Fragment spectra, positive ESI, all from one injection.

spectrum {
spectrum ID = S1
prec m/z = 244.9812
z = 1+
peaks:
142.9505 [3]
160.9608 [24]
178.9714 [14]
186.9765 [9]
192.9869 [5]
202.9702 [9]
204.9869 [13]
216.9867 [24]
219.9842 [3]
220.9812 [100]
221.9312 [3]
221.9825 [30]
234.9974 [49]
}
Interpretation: Likely inorganic or metal-containing ion. Confidence 0.80. Elutes at 32 s.

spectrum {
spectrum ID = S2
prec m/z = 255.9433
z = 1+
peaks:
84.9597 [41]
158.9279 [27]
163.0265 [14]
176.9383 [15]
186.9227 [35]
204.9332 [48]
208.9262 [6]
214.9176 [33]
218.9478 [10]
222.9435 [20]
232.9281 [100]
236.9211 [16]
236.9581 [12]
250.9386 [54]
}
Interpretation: Likely inorganic or metal-containing ion. Confidence 0.80. Elutes at 32 s.

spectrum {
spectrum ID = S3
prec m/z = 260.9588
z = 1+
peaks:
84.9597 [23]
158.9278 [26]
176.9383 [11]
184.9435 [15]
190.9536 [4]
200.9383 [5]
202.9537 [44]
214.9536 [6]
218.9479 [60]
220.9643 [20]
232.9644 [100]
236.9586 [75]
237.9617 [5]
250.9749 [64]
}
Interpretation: Likely inorganic or metal-containing ion. Confidence 0.80. Elutes at 33 s.

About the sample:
Organism or sample type: Panthera leo
Instrument: Q Exactive
Preparation in this study: Feces (10% w/v in anaerobic PBS-glycerol) extracted overnight in 50% methanol; foods given in vitro pepsin/pancreatin digestion. Acquity UPLC I-Class coupled to Q Exactive Orbitrap, DDA.
Material: feces
Method: LC-MS/MS, Q Exactive, DDA
Extract: 50% methanol
Title: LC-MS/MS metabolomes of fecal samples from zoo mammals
